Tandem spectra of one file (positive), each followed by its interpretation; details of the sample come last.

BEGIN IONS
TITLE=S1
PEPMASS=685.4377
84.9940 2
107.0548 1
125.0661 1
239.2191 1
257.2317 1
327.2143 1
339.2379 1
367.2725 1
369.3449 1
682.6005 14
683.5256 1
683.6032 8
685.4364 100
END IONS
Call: Ion formula C42H63NaO4P+; adduct and structure open. Another ion of the same compound would help confirm this. Retention 11.1 min.

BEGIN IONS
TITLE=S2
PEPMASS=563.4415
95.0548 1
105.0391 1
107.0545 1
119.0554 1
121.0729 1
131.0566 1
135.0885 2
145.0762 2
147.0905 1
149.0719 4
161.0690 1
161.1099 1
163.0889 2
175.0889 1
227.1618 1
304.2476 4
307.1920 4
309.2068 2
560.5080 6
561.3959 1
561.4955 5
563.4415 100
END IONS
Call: Small ions: 145.0762 C9H9N2+. No confident formula. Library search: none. Retention 11.6 min.

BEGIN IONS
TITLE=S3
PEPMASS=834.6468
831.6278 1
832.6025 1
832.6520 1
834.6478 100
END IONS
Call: Ion formula probably C47H89NNaO9+. Another ion of the same compound would help confirm this. Retention 11.2 min.

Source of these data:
Organism: Sarcophyton glaucum
Instrument: maXis
Study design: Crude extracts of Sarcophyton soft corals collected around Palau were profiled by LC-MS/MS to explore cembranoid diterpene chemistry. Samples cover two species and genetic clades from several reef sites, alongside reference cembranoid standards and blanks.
Extract: dichloromethane-methanol (1:1)
Method: C18 reverse phase, ESI positive, maXis
Material: soft coral crude extract
Setting: Short Drop-Off
Latitude and longitude as deposited: 7.27 N, 134.53 E
Strain: S. glaucum clade D
Title: Sarcophyton coral samples from Palau
Keywords: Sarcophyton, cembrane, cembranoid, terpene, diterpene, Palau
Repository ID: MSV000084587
